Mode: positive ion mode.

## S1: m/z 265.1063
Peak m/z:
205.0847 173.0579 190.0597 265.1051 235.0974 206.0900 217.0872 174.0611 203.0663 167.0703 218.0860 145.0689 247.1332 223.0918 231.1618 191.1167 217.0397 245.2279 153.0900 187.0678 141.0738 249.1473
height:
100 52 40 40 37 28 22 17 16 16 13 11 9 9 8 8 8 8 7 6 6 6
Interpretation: Ion formula C14H17O5+; adduct and structure open. A better scan would help confirm this. tR 184 s.

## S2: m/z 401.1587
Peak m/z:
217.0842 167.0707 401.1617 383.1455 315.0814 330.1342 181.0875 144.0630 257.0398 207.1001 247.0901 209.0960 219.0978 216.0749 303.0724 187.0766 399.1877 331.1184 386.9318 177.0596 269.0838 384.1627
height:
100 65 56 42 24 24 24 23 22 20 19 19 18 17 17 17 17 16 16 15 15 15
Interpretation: No confident match or formula. tR 184 s.

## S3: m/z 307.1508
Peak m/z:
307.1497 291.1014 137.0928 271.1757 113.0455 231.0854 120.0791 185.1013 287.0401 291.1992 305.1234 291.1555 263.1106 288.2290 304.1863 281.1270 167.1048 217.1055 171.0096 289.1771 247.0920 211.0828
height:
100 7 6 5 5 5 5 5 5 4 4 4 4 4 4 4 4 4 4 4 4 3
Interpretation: Neutral losses: HCl to 271.1757. tR 185 s.

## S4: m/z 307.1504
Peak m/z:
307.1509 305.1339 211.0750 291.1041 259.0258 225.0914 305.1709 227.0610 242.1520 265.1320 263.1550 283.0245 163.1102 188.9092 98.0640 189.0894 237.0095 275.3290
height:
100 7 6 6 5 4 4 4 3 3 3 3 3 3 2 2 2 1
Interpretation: Tentative composition C15H24NaO5+. A better scan would help confirm this. tR 186 s.

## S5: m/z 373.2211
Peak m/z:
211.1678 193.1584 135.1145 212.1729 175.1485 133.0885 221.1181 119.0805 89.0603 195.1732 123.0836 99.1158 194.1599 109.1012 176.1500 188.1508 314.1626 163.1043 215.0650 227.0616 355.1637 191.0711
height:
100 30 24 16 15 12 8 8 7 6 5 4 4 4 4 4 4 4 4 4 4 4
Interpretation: C19H33O7+; most likely C19H32O7 as [M+H]+. No structure assigned. A better scan would help confirm this. Confidence 0.86. tR 187 s.
Fragment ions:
89.0603: C4H9O2+
99.1158: C7H15+
109.1012: C8H13+
175.1485: C13H19+
193.1584: C13H21O+
195.1732: C13H23O+
211.1678: C13H23O2+

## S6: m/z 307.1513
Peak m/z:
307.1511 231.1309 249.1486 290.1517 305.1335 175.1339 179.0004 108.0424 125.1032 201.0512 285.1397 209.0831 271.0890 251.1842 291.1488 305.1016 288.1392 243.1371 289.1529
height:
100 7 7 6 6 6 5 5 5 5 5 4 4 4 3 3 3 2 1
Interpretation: Tentative composition C15H24NaO5+. A better scan would help confirm this. tR 187 s.

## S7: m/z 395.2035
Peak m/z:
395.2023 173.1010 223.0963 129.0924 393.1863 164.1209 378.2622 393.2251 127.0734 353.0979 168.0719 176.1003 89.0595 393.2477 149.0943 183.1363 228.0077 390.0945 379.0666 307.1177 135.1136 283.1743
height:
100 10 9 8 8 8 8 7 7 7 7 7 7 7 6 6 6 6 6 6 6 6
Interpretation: Ion formula C19H32NaO7+; adduct and structure open. Another ion of the same compound would help confirm this. tR 189 s.

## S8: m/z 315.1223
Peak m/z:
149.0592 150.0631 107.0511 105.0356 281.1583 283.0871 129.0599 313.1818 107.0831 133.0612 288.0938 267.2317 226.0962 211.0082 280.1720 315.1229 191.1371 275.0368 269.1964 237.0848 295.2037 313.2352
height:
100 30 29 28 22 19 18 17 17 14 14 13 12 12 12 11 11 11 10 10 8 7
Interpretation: Tentative composition C18H19O5+. Much of the strong signal is not assigned to this ion. tR 189 s.

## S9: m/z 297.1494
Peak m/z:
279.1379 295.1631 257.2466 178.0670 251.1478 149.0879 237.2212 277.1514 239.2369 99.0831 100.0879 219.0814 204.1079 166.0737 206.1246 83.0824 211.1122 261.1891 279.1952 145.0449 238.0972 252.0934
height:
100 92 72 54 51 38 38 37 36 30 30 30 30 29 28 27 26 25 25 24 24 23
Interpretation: Neutral losses: H2O to 279.1379, C2H7N to 252.0934. tR 193 s.

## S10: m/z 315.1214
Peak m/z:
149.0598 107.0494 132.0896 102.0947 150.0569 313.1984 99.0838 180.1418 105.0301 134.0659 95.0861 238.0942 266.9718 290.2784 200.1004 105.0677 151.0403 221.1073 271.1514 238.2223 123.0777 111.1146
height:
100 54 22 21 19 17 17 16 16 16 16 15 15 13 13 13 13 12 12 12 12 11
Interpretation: Tentative composition C18H19O5+. Much of the strong signal is not assigned to this ion. tR 193 s.

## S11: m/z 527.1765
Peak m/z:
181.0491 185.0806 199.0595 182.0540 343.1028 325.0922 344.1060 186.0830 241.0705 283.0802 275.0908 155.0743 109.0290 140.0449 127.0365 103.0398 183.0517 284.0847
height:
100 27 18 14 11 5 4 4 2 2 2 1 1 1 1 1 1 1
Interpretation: [M+H]+ of C24H30O13; a weak lead is COc1cc(C(=O)OCC2OC(Oc3cc(OC)c(OC)c(OC)c3)C(O)C(O)C2O)cc(OC)c1O or something close to it. Class: Tannins. Confidence 0.53. tR 194 s.
Chance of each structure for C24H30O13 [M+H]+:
0.12 COc1cc(C(=O)OCC2OC(Oc3cc(OC)c(OC)c(OC)c3)C(O)C(O)C2O)cc(OC)c1O
0.04 COc1cc(OC)c(OC2OC(COC(=O)c3cc(OC)c(O)c(OC)c3)C(O)C(O)C2O)c(OC)c1 (in silico)
0.84 none of these
Fragment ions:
181.0491: C9H9O4+
185.0806: C9H13O4+
199.0595: C9H11O5+
325.0922: C15H17O8+
343.1028: C15H19O9+

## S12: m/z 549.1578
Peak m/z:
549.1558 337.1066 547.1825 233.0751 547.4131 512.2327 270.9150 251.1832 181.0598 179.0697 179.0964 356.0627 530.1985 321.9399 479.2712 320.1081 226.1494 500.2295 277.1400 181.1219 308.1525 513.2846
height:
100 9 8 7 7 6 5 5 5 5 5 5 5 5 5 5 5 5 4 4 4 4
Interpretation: Tentative composition C24H30NaO13+. A better scan would help confirm this. tR 194 s.

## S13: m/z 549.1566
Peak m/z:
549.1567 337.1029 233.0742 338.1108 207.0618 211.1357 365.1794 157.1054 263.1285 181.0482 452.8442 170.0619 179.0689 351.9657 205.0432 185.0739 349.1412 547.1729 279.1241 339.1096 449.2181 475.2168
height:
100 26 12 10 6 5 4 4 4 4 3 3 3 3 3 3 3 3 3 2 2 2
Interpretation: Tentative composition C24H30NaO13+. A better scan would help confirm this. Confidence 0.79. tR 196 s.
Fragment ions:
207.0618: C9H12NaO4+
263.1285: C15H19O4+
279.1241: C15H19O5+
337.1029: C18H18NaO5+
549.1567: precursor

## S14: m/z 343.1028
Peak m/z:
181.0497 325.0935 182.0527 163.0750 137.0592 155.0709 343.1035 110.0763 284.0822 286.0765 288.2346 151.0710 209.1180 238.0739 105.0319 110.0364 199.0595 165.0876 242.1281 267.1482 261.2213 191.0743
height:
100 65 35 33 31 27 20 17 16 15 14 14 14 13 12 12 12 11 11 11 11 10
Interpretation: Tentative composition C15H19O9+. Confidence 0.54. tR 196 s.
Fragment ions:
137.0592: C8H9O2+
155.0709: C8H11O3+
163.0750: C10H11O2+
181.0497: C9H9O4+
199.0595: C9H11O5+
209.1180: C12H17O3+
325.0935: C15H17O8+ loss of H2O
343.1035: precursor

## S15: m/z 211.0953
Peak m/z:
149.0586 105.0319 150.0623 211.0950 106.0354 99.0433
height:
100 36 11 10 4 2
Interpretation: [M+H]+ of C11H14O4, probably 2-(2-Hydroxyethoxy)ethyl benzoate, O=C(OCCOCCO)c1ccccc1. A better scan would help confirm this. Confidence 0.72. tR 197 s.
Chance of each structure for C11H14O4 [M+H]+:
0.72 2-(2-Hydroxyethoxy)ethyl benzoate, O=C(OCCOCCO)c1ccccc1
0.28 none of these
Fragment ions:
149.0586: C9H9O2+ (*CCOC(=O)c1ccccc1)
211.0950: precursor

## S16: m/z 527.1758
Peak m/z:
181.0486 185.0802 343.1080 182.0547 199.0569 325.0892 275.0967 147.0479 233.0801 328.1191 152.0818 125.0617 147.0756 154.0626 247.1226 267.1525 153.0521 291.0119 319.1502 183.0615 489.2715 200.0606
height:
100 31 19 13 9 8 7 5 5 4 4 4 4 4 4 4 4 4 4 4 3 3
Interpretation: [M+H]+ of C24H30O13; a weak lead is COc1cc(C(=O)OCC2OC(Oc3cc(OC)c(OC)c(OC)c3)C(O)C(O)C2O)cc(OC)c1O or something close to it. Class: Tannins. Confidence 0.52. tR 199 s.
Chance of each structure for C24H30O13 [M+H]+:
0.12 COc1cc(C(=O)OCC2OC(Oc3cc(OC)c(OC)c(OC)c3)C(O)C(O)C2O)cc(OC)c1O
0.04 COc1cc(OC)c(OC2OC(COC(=O)c3cc(OC)c(O)c(OC)c3)C(O)C(O)C2O)c(OC)c1 (in silico)
0.84 none of these
Fragment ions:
181.0486: C9H9O4+
185.0802: C9H13O4+
233.0801: C13H13O4+
275.0967: C8H19O10+
325.0892: C15H17O8+

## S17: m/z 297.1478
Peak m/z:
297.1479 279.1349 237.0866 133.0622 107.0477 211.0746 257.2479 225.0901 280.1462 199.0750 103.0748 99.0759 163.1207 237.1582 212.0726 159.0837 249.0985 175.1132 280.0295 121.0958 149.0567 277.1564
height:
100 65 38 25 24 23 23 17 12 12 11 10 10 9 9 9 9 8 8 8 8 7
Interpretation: Ion formula C19H21O3+; adduct and structure open. tR 199 s.

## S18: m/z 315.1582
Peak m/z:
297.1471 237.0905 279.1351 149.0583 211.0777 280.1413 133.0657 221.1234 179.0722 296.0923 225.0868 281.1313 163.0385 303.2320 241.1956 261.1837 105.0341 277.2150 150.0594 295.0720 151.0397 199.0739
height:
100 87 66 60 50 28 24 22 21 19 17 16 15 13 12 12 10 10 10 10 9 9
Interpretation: C19H23O4+; most likely C19H22O4 as [M+H]+. No structure assigned. Confidence 0.71. tR 199 s.
Fragment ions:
105.0341: C7H5O+
133.0657: C9H9O+
149.0583: C9H9O2+
151.0397: C8H7O3+
163.0385: C9H7O3+
199.0739: C13H11O2+
237.0905: C16H13O2+ loss of C3H10O2
297.1471: C19H21O3+ loss of H2O

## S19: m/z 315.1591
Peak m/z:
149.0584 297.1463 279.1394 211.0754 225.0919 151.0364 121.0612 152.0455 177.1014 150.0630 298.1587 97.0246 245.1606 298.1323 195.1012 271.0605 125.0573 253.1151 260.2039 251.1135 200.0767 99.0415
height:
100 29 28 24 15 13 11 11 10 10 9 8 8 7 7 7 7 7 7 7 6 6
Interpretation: C19H23O4+; most likely C19H22O4 as [M+H]+. No structure assigned. Confidence 0.83. tR 200 s.
Fragment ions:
149.0584: C9H9O2+
195.1012: C11H15O3+
211.0754: C14H11O2+
225.0919: C15H13O2+ loss of C4H10O2
279.1394: C19H19O2+ loss of 2 H2O
297.1463: C19H21O3+ loss of H2O

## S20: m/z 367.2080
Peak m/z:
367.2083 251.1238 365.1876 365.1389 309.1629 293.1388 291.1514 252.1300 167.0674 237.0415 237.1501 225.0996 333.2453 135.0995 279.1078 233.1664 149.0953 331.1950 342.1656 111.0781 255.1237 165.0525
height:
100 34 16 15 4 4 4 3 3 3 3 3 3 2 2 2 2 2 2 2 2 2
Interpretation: Tentative composition C18H32NaO6+. tR 201 s.

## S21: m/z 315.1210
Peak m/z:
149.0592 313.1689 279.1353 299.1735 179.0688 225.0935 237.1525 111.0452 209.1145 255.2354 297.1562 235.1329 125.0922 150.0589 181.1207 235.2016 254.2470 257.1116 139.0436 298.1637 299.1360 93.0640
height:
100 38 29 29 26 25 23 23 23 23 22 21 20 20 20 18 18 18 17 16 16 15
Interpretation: Ion formula C18H19O5+; adduct and structure open. A better scan would help confirm this. Much of the strong signal is not assigned to this ion. tR 202 s.

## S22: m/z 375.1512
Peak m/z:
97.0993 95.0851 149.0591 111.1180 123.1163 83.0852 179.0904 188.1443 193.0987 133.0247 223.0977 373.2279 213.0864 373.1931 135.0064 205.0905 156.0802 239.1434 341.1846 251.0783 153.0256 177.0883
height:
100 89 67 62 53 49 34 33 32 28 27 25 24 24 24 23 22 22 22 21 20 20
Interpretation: Small ions: 156.0802 C11H10N+, 123.1163 C9H15+, 95.0851 C7H11+, 83.0852 C6H11+. tR 203 s.

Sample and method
Sample origin: Homo sapiens
Instrument: maXis
Preparation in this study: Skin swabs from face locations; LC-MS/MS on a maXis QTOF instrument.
Time: day 1, 0 hours after first use
Treatment: Colgate facial cleanser
Material: facial skin swab
Project: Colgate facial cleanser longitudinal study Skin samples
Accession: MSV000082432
